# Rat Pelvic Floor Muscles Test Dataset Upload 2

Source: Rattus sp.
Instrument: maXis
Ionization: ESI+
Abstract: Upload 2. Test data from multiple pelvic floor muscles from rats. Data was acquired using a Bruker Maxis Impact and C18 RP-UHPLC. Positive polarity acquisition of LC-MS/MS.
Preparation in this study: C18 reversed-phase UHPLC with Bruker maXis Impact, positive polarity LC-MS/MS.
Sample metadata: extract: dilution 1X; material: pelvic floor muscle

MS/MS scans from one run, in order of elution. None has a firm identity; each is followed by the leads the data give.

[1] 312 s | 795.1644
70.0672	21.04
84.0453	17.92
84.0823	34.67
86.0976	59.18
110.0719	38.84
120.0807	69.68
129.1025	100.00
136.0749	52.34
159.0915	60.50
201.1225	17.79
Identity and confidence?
Small ions: 159.0915 C10H11N2+, 129.1025 C6H13N2O+, 120.0807 C8H10N+, 110.0719 C5H8N3+. Often a marker: 159.0915 (tryptophan immonium), 120.0807 (phenylalanine immonium), 110.0719 (histidine immonium); isomers are possible. No confident formula. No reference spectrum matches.

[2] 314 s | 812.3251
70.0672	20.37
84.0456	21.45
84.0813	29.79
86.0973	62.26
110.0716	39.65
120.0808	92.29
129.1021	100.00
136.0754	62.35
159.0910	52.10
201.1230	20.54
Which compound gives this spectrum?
Small ions: 136.0754 C8H10NO+, 129.1021 C6H13N2O+, 120.0808 C8H10N+, 110.0716 C5H8N3+, 84.0813 C5H10N+. Often a marker: 136.0754 (tyrosine immonium), 120.0808 (phenylalanine immonium), 110.0716 (histidine immonium); isomers are possible. No confident formula. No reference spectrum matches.

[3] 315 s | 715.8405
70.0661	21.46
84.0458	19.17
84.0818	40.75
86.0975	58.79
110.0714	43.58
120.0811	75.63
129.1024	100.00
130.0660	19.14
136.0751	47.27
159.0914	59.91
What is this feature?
Small ions: 159.0914 C10H11N2+, 129.1024 C6H13N2O+, 120.0811 C8H10N+, 110.0714 C5H8N3+. Often a marker: 159.0914 (tryptophan immonium), 120.0811 (phenylalanine immonium), 110.0714 (histidine immonium); isomers are possible. No confident formula. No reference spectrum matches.

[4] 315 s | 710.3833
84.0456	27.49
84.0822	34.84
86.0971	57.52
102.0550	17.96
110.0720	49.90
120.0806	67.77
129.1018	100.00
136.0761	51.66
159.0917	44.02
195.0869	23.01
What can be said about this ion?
Small ions: 159.0917 C10H11N2+, 136.0761 C8H10NO+, 120.0806 C8H10N+, 102.0550 C4H8NO2+. Often a marker: 159.0917 (tryptophan immonium), 136.0761 (tyrosine immonium), 120.0806 (phenylalanine immonium); isomers are possible. No confident formula. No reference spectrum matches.

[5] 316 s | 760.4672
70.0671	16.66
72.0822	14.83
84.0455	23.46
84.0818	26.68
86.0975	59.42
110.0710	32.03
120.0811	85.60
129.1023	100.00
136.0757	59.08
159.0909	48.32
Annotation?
Small ions: 136.0757 C8H10NO+, 129.1023 C6H13N2O+, 120.0811 C8H10N+, 110.0710 C5H8N3+. Often a marker: 136.0757 (tyrosine immonium), 120.0811 (phenylalanine immonium), 110.0710 (histidine immonium); isomers are possible. No confident formula. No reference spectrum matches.

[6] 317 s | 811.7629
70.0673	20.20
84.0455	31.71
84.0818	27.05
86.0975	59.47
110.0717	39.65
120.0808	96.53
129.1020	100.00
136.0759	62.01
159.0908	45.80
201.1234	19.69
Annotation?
Small ions: 136.0759 C8H10NO+, 129.1020 C6H13N2O+, 120.0808 C8H10N+, 110.0717 C5H8N3+. Often a marker: 136.0759 (tyrosine immonium), 120.0808 (phenylalanine immonium), 110.0717 (histidine immonium); isomers are possible. No confident formula. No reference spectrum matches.

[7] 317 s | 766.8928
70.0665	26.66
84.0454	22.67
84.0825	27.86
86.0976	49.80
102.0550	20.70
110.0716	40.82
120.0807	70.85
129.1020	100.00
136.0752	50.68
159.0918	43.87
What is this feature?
Small ions: 159.0918 C10H11N2+, 129.1020 C6H13N2O+, 120.0807 C8H10N+, 110.0716 C5H8N3+, 102.0550 C4H8NO2+. Often a marker: 159.0918 (tryptophan immonium), 120.0807 (phenylalanine immonium), 110.0716 (histidine immonium); isomers are possible. No confident formula. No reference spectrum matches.

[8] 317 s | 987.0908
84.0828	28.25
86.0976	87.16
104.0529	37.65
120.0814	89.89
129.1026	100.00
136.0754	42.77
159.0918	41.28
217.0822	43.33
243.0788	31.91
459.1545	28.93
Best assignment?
Small ions: 159.0918 C10H11N2+, 136.0754 C8H10NO+, 129.1026 C6H13N2O+, 120.0814 C8H10N+. Often a marker: 159.0918 (tryptophan immonium), 136.0754 (tyrosine immonium), 120.0814 (phenylalanine immonium); isomers are possible. No confident formula. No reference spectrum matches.

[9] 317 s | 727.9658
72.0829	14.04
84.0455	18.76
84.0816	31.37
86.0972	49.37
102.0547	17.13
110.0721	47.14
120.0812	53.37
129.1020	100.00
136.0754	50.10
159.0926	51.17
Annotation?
Small ions: 136.0754 C8H10NO+, 129.1020 C6H13N2O+, 120.0812 C8H10N+, 102.0547 C4H8NO2+. Often a marker: 136.0754 (tyrosine immonium), 120.0812 (phenylalanine immonium); isomers are possible. No confident formula. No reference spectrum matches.

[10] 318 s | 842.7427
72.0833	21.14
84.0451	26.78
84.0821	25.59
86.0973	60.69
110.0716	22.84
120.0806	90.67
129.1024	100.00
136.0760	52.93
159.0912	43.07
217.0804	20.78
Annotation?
Small ions: 136.0760 C8H10NO+, 129.1024 C6H13N2O+, 120.0806 C8H10N+, 110.0716 C5H8N3+. Often a marker: 136.0760 (tyrosine immonium), 120.0806 (phenylalanine immonium), 110.0716 (histidine immonium); isomers are possible. No confident formula. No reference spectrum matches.

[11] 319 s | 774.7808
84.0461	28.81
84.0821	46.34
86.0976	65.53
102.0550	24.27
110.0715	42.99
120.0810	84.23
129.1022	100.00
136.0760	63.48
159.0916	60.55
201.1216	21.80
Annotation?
Small ions: 159.0916 C10H11N2+, 136.0760 C8H10NO+, 129.1022 C6H13N2O+, 120.0810 C8H10N+, 110.0715 C5H8N3+, 102.0550 C4H8NO2+. Often a marker: 159.0916 (tryptophan immonium), 136.0760 (tyrosine immonium), 120.0810 (phenylalanine immonium); isomers are possible. No confident formula. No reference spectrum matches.

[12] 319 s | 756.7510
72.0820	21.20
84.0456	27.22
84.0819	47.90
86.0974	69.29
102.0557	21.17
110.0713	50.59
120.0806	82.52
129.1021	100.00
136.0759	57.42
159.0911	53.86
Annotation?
Small ions: 136.0759 C8H10NO+, 129.1021 C6H13N2O+, 120.0806 C8H10N+, 110.0713 C5H8N3+. Often a marker: 136.0759 (tyrosine immonium), 120.0806 (phenylalanine immonium), 110.0713 (histidine immonium); isomers are possible. No confident formula. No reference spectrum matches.

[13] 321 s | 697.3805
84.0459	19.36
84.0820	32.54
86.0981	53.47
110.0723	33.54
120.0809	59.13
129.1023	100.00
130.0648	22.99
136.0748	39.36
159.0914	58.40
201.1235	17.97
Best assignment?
Small ions: 159.0914 C10H11N2+, 130.0648 C9H8N+, 129.1023 C6H13N2O+, 120.0809 C8H10N+. Often a marker: 159.0914 (tryptophan immonium), 130.0648 (indole methylene), 120.0809 (phenylalanine immonium); isomers are possible. No confident formula. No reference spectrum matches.

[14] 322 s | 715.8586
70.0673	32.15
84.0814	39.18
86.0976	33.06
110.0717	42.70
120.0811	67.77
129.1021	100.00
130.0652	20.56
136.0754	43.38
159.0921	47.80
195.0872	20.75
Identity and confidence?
Small ions: 159.0921 C10H11N2+, 136.0754 C8H10NO+, 130.0652 C9H8N+, 129.1021 C6H13N2O+, 120.0811 C8H10N+, 110.0717 C5H8N3+. Often a marker: 159.0921 (tryptophan immonium), 136.0754 (tyrosine immonium), 130.0652 (indole methylene); isomers are possible. No confident formula. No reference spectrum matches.

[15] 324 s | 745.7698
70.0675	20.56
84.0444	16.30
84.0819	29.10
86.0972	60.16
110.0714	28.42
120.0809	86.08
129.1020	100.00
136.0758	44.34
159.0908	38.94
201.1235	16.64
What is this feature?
Small ions: 136.0758 C8H10NO+, 129.1020 C6H13N2O+, 120.0809 C8H10N+, 110.0714 C5H8N3+, 84.0444 C4H6NO+. Often a marker: 136.0758 (tyrosine immonium), 120.0809 (phenylalanine immonium), 110.0714 (histidine immonium); isomers are possible. No confident formula. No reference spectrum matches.

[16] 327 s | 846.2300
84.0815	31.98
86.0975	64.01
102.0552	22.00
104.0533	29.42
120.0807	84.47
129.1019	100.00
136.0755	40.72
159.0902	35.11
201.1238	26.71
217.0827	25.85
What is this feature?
Small ions: 136.0755 C8H10NO+, 129.1019 C6H13N2O+, 120.0807 C8H10N+, 102.0552 C4H8NO2+. Often a marker: 136.0755 (tyrosine immonium), 120.0807 (phenylalanine immonium); isomers are possible. No confident formula. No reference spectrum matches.

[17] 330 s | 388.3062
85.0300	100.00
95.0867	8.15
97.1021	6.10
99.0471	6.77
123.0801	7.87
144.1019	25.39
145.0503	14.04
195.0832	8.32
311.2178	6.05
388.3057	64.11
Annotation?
Best ion formula, uncertain: C21H42NO5+. This scan alone may not settle the call.

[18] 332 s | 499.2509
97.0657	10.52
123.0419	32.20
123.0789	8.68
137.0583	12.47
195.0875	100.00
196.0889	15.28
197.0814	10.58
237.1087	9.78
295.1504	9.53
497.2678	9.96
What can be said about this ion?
No confident formula. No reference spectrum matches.

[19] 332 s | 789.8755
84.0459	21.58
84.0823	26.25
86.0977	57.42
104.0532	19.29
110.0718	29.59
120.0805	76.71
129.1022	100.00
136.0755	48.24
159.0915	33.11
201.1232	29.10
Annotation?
Small ions: 159.0915 C10H11N2+, 136.0755 C8H10NO+, 129.1022 C6H13N2O+, 120.0805 C8H10N+, 110.0718 C5H8N3+. Often a marker: 159.0915 (tryptophan immonium), 136.0755 (tyrosine immonium), 120.0805 (phenylalanine immonium); isomers are possible. No confident formula. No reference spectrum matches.

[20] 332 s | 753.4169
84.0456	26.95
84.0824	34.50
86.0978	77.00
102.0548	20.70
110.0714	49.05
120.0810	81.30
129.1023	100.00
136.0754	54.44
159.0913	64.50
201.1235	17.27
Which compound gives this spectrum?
Small ions: 159.0913 C10H11N2+, 136.0754 C8H10NO+, 129.1023 C6H13N2O+, 120.0810 C8H10N+, 110.0714 C5H8N3+, 102.0548 C4H8NO2+. Often a marker: 159.0913 (tryptophan immonium), 136.0754 (tyrosine immonium), 120.0810 (phenylalanine immonium); isomers are possible. No confident formula. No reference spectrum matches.

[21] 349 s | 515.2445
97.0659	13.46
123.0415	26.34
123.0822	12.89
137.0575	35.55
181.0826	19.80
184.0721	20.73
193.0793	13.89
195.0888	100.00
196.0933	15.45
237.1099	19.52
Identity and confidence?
No confident formula. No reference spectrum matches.

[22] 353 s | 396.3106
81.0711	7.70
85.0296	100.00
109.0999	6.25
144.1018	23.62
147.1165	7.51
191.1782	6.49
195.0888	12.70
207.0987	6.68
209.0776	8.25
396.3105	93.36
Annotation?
Best ion formula, uncertain: C23H42NO4+. Another ion of the same compound would help confirm this.

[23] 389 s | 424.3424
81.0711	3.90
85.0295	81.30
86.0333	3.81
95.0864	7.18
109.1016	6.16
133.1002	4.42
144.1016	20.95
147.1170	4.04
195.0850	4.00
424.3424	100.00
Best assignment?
Best ion formula, uncertain: C25H46NO4+. This scan alone may not settle the call.

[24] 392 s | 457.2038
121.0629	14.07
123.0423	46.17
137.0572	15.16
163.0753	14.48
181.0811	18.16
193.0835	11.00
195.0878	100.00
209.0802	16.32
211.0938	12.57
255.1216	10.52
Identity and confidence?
Best ion formula, uncertain: C20H34NaO10+. The call may need more than this one scan.

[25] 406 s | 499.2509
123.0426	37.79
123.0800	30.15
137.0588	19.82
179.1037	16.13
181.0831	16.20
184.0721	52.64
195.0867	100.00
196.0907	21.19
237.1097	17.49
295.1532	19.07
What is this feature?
Small ions: 123.0800 C8H11O+. No confident formula. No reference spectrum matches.

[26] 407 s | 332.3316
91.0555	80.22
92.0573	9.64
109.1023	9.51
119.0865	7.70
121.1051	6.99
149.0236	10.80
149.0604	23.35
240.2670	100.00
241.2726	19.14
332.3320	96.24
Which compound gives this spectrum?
No confident formula. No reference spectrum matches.

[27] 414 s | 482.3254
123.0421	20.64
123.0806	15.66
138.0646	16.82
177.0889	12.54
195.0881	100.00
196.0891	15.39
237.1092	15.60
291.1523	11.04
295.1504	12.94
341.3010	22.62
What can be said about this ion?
Small ions: 123.0806 C8H11O+. No confident formula. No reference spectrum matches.

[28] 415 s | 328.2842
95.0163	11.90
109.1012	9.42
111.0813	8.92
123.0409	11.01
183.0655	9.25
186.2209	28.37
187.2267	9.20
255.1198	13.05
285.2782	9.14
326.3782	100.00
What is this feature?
Composition C19H38NO3+; not identified further. Much of the strong signal is not assigned to this ion.

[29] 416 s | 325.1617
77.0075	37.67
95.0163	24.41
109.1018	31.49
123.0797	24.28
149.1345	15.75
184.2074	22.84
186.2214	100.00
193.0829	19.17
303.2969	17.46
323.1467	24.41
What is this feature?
Small ions: 109.1018 C8H13+. No confident formula. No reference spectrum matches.

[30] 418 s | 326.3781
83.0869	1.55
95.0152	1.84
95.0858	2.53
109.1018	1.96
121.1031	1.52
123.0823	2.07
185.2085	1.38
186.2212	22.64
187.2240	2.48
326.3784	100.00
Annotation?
Tentatively Didecyl-dimethylammonium, CCCCCCCCCC[N+](C)(C)CCCCCCCCCC or a related isomer (C22H48N, [M]+). Likely class: Organonitrogen compounds. (p = 0.58).
Chance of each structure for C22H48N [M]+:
- Didecyl-dimethylammonium, CCCCCCCCCC[N+](C)(C)CCCCCCCCCC (58%)
- none of these (42%)
Assigned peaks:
- m/z 326.3784 precursor
- m/z 186.2212 C12H28N+ (loss of C10H20)

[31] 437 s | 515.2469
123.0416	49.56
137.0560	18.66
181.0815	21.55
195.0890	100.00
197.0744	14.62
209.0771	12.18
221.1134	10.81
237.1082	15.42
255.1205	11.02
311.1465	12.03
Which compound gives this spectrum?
Best ion formula, uncertain: C21H35N6O9+. The call may need more than this one scan. (p = 0.57).
Assigned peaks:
- m/z 311.1465 C12H19N6O4+
- m/z 255.1205 C9H15N6O3+
- m/z 237.1082 C8H17N2O6+
- m/z 221.1134 C8H17N2O5+
- m/z 209.0771 C6H13N2O6+
- m/z 195.0890 C10H13NO3+•
- m/z 181.0815 C5H13N2O5+
- m/z 137.0560 C3H9N2O4+

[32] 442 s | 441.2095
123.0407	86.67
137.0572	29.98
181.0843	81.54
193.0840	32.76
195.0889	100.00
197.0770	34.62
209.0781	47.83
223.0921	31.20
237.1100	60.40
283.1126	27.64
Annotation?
No confident formula. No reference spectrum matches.

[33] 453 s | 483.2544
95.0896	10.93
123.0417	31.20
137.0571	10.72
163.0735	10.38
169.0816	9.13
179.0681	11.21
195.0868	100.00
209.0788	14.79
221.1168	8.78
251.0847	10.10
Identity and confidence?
No confident formula. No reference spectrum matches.

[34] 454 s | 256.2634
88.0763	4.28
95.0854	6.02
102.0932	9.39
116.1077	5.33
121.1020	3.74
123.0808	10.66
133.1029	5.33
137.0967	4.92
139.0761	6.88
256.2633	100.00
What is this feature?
C16H34NO+; most likely C16H33NO as [M+H]+. No structure assigned.
